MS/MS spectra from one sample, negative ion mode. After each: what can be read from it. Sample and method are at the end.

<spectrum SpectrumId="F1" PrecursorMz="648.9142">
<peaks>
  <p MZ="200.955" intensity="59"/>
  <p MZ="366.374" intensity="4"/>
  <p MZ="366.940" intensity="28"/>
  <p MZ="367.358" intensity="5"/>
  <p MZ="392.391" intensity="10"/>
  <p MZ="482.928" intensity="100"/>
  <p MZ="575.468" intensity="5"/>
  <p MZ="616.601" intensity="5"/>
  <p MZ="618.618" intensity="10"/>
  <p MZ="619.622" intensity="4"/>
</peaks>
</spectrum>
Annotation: Reads as inorganic or metal-containing ion. Energy setting: 35.

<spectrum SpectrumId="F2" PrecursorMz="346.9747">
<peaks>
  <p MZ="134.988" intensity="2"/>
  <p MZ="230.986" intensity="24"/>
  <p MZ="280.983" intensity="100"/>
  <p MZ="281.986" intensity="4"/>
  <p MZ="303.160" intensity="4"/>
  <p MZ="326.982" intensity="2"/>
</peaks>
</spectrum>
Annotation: Reads as inorganic or metal-containing ion. Energy setting: 35.

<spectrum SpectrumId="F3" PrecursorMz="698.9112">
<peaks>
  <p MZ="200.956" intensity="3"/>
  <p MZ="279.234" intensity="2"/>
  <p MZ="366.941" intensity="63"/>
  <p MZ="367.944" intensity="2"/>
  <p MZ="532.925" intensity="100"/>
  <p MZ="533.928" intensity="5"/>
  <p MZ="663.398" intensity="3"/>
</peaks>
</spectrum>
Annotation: Reads as inorganic or metal-containing ion. Energy setting: 35.

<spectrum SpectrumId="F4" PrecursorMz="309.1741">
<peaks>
  <p MZ="96.960" intensity="100" annotation="HO4S-"/>
  <p MZ="122.976" intensity="6" annotation="C2H3O4S-"/>
  <p MZ="309.174" intensity="72" annotation="C14H29O5S- precursor"/>
</peaks>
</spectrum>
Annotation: Likely formula C14H30O5S ([M-H]-, ion C14H29O5S-). Energy setting: 35.

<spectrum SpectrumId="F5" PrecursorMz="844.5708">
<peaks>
  <p MZ="783.539" intensity="5"/>
  <p MZ="783.638" intensity="9"/>
  <p MZ="784.549" intensity="100" annotation="C43H79NO9P- loss of C2H4O2"/>
  <p MZ="784.635" intensity="3"/>
  <p MZ="785.552" intensity="23"/>
  <p MZ="785.650" intensity="2"/>
  <p MZ="798.563" intensity="6"/>
</peaks>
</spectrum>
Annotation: Ion formula probably C45H83NO11P-. Energy setting: 35.

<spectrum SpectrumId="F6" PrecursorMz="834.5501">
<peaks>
  <p MZ="293.212" intensity="10" annotation="C18H29O3-"/>
  <p MZ="711.460" intensity="9"/>
  <p MZ="712.466" intensity="9"/>
  <p MZ="756.517" intensity="86" annotation="C41H75NO9P- loss of C2H6O3"/>
  <p MZ="757.522" intensity="21"/>
  <p MZ="770.533" intensity="39" annotation="C42H77NO9P- loss of CH2O2 + H2O"/>
  <p MZ="771.536" intensity="11"/>
  <p MZ="773.586" intensity="25"/>
  <p MZ="774.527" intensity="100" annotation="C41H77NO10P- loss of C2H4O2"/>
  <p MZ="775.531" intensity="28"/>
</peaks>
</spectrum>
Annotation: Ion formula probably C43H81NO12P-. Energy setting: 35.

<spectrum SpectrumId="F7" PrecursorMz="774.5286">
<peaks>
  <p MZ="714.507" intensity="100" annotation="C39H73NO8P- loss of C2H4O2"/>
  <p MZ="715.510" intensity="27"/>
</peaks>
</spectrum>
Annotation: Likely formula C40H76NO8P ([M+HCOO]-, ion C41H77NO10P-). Class: Glycerophospholipids. Energy setting: 35.

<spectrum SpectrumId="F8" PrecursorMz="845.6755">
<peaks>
  <p MZ="785.653" intensity="100" annotation="C45H90N2O6P- loss of C2H4O2"/>
  <p MZ="786.657" intensity="25"/>
</peaks>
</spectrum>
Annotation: Tentatively the lipid SM 41:1;O2 (C46H93N2O6P, [M+HCOO]-). Energy setting: 35.

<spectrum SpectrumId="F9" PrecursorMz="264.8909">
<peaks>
  <p MZ="96.960" intensity="6"/>
  <p MZ="196.074" intensity="2"/>
  <p MZ="220.901" intensity="100" annotation="C6H3BrClO2- loss of CO2"/>
  <p MZ="221.155" intensity="4"/>
  <p MZ="221.904" intensity="5"/>
  <p MZ="246.880" intensity="12"/>
  <p MZ="247.134" intensity="5"/>
</peaks>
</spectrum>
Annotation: Likely formula C7H4BrClO4 ([M-H]-, ion C7H3BrClO4-). Energy setting: 35.
Ranked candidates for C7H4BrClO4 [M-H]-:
  3-bromo-5-chloro-2,6-dihydroxybenzoic acid*, O=C(O)c1c(O)c(Cl)cc(Br)c1O (0.36)
  none of these (0.64)

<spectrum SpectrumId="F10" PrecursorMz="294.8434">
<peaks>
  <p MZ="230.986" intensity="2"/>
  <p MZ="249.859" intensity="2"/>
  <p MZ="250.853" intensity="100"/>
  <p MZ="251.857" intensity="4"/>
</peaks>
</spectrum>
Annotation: Reads as inorganic or metal-containing ion. Energy setting: 35.

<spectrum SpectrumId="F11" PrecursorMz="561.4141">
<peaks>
  <p MZ="305.210" intensity="95" annotation="C17H30NaO3-"/>
  <p MZ="307.225" intensity="22" annotation="C17H32NaO3-"/>
  <p MZ="313.238" intensity="70" annotation="C18H33O4-"/>
  <p MZ="335.220" intensity="100" annotation="C18H32NaO4-"/>
  <p MZ="337.236" intensity="37" annotation="C18H34NaO4-"/>
  <p MZ="487.377" intensity="60" annotation="C29H52NaO4- loss of C3H6O2"/>
  <p MZ="499.488" intensity="33"/>
  <p MZ="543.404" intensity="51" annotation="C32H56NaO5- loss of H2O"/>
  <p MZ="543.477" intensity="32"/>
  <p MZ="561.414" intensity="82" annotation="C32H58NaO6- precursor"/>
</peaks>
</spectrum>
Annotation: Likely formula C32H60O6 ([M+Na-2H]-, ion C32H58NaO6-). Another ion of the same compound would help confirm this. Energy setting: 35.

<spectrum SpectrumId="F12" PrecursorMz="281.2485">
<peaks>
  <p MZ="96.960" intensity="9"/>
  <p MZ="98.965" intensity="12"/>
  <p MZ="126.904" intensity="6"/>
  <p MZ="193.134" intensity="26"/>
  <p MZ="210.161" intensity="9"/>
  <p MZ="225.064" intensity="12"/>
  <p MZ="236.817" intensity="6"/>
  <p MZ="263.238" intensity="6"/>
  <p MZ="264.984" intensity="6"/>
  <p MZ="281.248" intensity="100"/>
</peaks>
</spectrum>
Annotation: Ion formula probably C18H33O2-. Energy setting: 35.

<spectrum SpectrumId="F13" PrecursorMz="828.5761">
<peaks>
  <p MZ="768.553" intensity="100" annotation="C43H79NO8P- loss of C2H4O2"/>
  <p MZ="769.557" intensity="27"/>
  <p MZ="769.624" intensity="3"/>
</peaks>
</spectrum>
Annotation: Likely formula C44H82NO8P ([M+HCOO]-, ion C45H83NO10P-). Energy setting: 35.

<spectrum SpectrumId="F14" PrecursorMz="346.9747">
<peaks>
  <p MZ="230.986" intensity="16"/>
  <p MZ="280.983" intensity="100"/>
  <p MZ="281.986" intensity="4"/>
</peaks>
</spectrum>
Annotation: Reads as inorganic or metal-containing ion. Energy setting: 35.

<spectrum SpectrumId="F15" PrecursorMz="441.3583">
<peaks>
  <p MZ="243.197" intensity="10" annotation="C14H27O3-"/>
  <p MZ="298.247" intensity="4"/>
  <p MZ="305.240" intensity="3"/>
  <p MZ="379.358" intensity="49" annotation="C25H47O2- loss of CH2O3"/>
  <p MZ="380.362" intensity="11"/>
  <p MZ="396.355" intensity="3"/>
  <p MZ="397.347" intensity="3"/>
  <p MZ="422.338" intensity="5"/>
  <p MZ="423.348" intensity="100" annotation="C26H47O4- loss of H2O"/>
  <p MZ="424.352" intensity="26"/>
</peaks>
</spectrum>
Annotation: Ion formula probably C26H49O5-. Energy setting: 35.

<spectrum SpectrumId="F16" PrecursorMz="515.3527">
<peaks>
  <p MZ="339.233" intensity="100" annotation="C23H31O2-"/>
  <p MZ="340.236" intensity="17"/>
  <p MZ="471.384" intensity="2"/>
  <p MZ="497.363" intensity="3"/>
</peaks>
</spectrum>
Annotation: Likely formula C35H48O3 ([M-H]-, ion C35H47O3-). Class: Benzene and substituted derivatives. Energy setting: 35.
Ranked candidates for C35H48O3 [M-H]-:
  CCC(C)(C)c1ccc(O)c(Cc2cc(C(C)(C)CC)cc(Cc3cc(C(C)(C)CC)ccc3O)c2O)c1 (0.16)
  Cc1cc(Cc2cc(C(C)(C)C)c(C)c(Cc3cc(C)cc(C(C)(C)C)c3O)c2O)c(O)c(C(C)(C)C)c1 (in silico) (0.03)
  none of these (0.81)

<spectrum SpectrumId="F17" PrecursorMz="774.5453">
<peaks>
  <p MZ="285.260" intensity="20"/>
  <p MZ="327.234" intensity="8"/>
  <p MZ="329.250" intensity="100" annotation="C22H33O2-"/>
  <p MZ="330.253" intensity="13"/>
  <p MZ="444.289" intensity="8" annotation="C23H43NO5P-"/>
  <p MZ="462.300" intensity="43" annotation="C23H45NO6P-"/>
  <p MZ="463.303" intensity="6"/>
  <p MZ="464.315" intensity="5" annotation="C23H47NO6P-"/>
  <p MZ="714.507" intensity="56"/>
  <p MZ="715.511" intensity="15"/>
</peaks>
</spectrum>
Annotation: Likely the lipid PE O-40:7 (C45H78NO7P, [M-H]-). Energy setting: 35.

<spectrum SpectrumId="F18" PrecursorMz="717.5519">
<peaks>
  <p MZ="255.233" intensity="5" annotation="C16H31O2-"/>
  <p MZ="281.249" intensity="4" annotation="C18H33O2-"/>
  <p MZ="297.243" intensity="18" annotation="C18H33O3-"/>
  <p MZ="315.254" intensity="39" annotation="C18H35O4-"/>
  <p MZ="373.296" intensity="17" annotation="C21H41O5-"/>
  <p MZ="595.493" intensity="42" annotation="C36H67O6-"/>
  <p MZ="596.497" intensity="9"/>
  <p MZ="613.504" intensity="11" annotation="C36H69O7-"/>
  <p MZ="671.546" intensity="100" annotation="C39H75O8- loss of CH2O2"/>
  <p MZ="672.549" intensity="28"/>
</peaks>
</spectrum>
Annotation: Ion formula probably C40H77O10-. Energy setting: 35.

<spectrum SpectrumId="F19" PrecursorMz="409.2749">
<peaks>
  <p MZ="162.069" intensity="2"/>
  <p MZ="163.113" intensity="37" annotation="C11H15O-"/>
  <p MZ="205.160" intensity="6" annotation="C14H21O-"/>
  <p MZ="233.155" intensity="100" annotation="C15H21O2-"/>
  <p MZ="234.158" intensity="3"/>
  <p MZ="338.189" intensity="3"/>
  <p MZ="384.198" intensity="2"/>
  <p MZ="391.322" intensity="7"/>
  <p MZ="409.276" intensity="7" annotation="C27H37O3- precursor"/>
</peaks>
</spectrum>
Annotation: Ion formula probably C27H37O3-. Energy setting: 35.
Ranked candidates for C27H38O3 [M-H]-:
  CCCC(=O)Oc1c(Cc2cc(C)cc(C(C)(C)C)c2O)cc(C)cc1C(C)(C)C (0.10)
  Cc1cc(Cc2cc(C)cc(C(C)(C)C)c2OC(=O)C(C)C)c(O)c(C(C)(C)C)c1 (0.04)
  none of these (0.86)

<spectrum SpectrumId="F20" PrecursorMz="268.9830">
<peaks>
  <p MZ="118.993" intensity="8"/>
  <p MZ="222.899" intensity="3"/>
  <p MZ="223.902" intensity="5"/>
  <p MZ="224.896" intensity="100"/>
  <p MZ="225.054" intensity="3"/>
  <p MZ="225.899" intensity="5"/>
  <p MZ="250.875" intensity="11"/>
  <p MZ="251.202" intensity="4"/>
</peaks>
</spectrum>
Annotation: Reads as inorganic or metal-containing ion. Energy setting: 35.

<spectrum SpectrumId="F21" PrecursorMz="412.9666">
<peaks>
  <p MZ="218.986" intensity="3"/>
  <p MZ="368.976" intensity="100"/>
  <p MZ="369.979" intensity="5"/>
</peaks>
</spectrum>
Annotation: Reads as inorganic or metal-containing ion. Energy setting: 35.

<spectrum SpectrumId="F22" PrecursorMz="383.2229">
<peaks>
  <p MZ="337.217" intensity="3"/>
  <p MZ="339.233" intensity="100" annotation="C23H31O2- loss of CO2"/>
  <p MZ="340.236" intensity="18"/>
</peaks>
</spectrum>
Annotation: Likely formula C24H32O4 ([M-H]-, ion C24H31O4-). Energy setting: 35.

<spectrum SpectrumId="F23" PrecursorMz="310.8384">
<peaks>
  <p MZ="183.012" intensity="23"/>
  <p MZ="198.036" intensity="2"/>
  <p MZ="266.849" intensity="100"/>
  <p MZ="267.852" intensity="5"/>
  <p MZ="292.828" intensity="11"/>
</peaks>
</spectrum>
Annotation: Reads as inorganic or metal-containing ion. Energy setting: 35.

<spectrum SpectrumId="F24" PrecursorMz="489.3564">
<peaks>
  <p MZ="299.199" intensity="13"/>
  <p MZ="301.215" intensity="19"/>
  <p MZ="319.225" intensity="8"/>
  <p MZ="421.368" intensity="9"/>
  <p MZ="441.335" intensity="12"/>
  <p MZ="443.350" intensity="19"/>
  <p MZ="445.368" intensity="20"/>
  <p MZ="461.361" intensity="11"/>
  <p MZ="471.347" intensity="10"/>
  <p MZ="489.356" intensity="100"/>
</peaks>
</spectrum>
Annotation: Ion formula probably C30H49O5-. Energy setting: 35.

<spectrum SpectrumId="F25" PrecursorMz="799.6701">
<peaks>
  <p MZ="309.279" intensity="1" annotation="C20H37O2-"/>
  <p MZ="449.314" intensity="3" annotation="C22H46N2O5P-"/>
  <p MZ="710.585" intensity="1" annotation="C42H81NO5P- loss of C4H11NO"/>
  <p MZ="728.595" intensity="4" annotation="C42H83NO6P- loss of C4H9N"/>
  <p MZ="799.670" intensity="100" annotation="C46H92N2O6P- precursor"/>
</peaks>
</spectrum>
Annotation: Ion formula probably C46H92N2O6P-. Energy setting: 35.

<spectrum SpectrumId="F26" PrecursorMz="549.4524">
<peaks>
  <p MZ="419.353" intensity="4" annotation="C27H47O3-"/>
  <p MZ="433.368" intensity="5" annotation="C28H49O3-"/>
  <p MZ="449.363" intensity="8" annotation="C28H49O4-"/>
  <p MZ="469.441" intensity="7" annotation="C33H57O- loss of CH4O4"/>
  <p MZ="487.451" intensity="12" annotation="C33H59O2- loss of CH2O3"/>
  <p MZ="505.462" intensity="6" annotation="C33H61O3- loss of CO2"/>
  <p MZ="513.430" intensity="11" annotation="C34H57O3- loss of 2 H2O"/>
  <p MZ="530.429" intensity="7"/>
  <p MZ="531.441" intensity="100" annotation="C34H59O4- loss of H2O"/>
  <p MZ="532.445" intensity="23"/>
</peaks>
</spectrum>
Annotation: Ion formula probably C34H61O5-. Energy setting: 35.

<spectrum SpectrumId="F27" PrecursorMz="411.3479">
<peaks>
  <p MZ="349.348" intensity="12" annotation="C24H45O- loss of CH2O3"/>
  <p MZ="350.351" intensity="2"/>
  <p MZ="393.337" intensity="100" annotation="C25H45O3- loss of H2O"/>
  <p MZ="394.340" intensity="19"/>
  <p MZ="411.348" intensity="4" annotation="C25H47O4- precursor"/>
</peaks>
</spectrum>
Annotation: Likely formula C25H48O4 ([M-H]-, ion C25H47O4-). Energy setting: 35.
Ranked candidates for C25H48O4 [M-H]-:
  Pentacosanedioic acid, O=C(O)CCCCCCCCCCCCCCCCCCCCCCCC(=O)O (0.10)
  none of these (0.90)

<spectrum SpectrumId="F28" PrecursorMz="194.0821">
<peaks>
  <p MZ="104.929" intensity="8"/>
  <p MZ="125.060" intensity="6" annotation="C7H9O2- loss of C3H3NO"/>
  <p MZ="126.905" intensity="7"/>
  <p MZ="130.992" intensity="28"/>
  <p MZ="148.919" intensity="8"/>
  <p MZ="150.056" intensity="31" annotation="C8H8NO2- loss of C2H4O"/>
  <p MZ="164.084" intensity="25"/>
  <p MZ="167.082" intensity="25"/>
  <p MZ="177.055" intensity="9" annotation="C10H9O3- loss of NH3"/>
  <p MZ="179.059" intensity="100" annotation="C9H9NO3-•"/>
</peaks>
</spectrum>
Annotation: Ion formula probably C10H12NO3-. Energy setting: 35.

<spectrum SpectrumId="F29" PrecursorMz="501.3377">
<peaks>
  <p MZ="163.113" intensity="11" annotation="C11H15O-"/>
  <p MZ="325.217" intensity="100" annotation="C22H29O2-"/>
  <p MZ="326.220" intensity="12"/>
  <p MZ="337.217" intensity="48" annotation="C23H29O2-"/>
  <p MZ="338.221" intensity="6"/>
  <p MZ="439.394" intensity="2"/>
  <p MZ="483.384" intensity="4"/>
</peaks>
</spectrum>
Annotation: Ion formula probably C34H45O3-. Energy setting: 35.
Ranked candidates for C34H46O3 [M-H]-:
  Cc1cc(C(C)(C)C)cc(Cc2cc(C(C)(C)C)cc(Cc3cc(C(C)(C)C)cc(C)c3O)c2O)c1O (0.16)
  Cc1cc(O)c(Cc2cc(C(C)(C)C)cc(Cc3c(O)cc(C)cc3C(C)(C)C)c2O)c(C(C)(C)C)c1 (0.07)
  Cc1cc(Cc2ccc(C(C)(C)C)c(Cc3cc(C)cc(C(C)(C)C)c3O)c2O)c(O)c(C(C)(C)C)c1 (0.05)
  Cc1cc(Cc2cc(C(C)(C)C)cc(Cc3cc(C)cc(C(C)(C)C)c3O)c2O)c(O)c(C(C)(C)C)c1 (0.03)
  none of these (0.69)

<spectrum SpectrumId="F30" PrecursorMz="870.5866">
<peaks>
  <p MZ="810.564" intensity="100" annotation="C45H81NO9P- loss of C2H4O2"/>
  <p MZ="811.569" intensity="27"/>
</peaks>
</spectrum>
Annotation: Tentatively the lipid PE 40:4;O (C45H82NO9P, [M+CH3COO]-). Energy setting: 35.
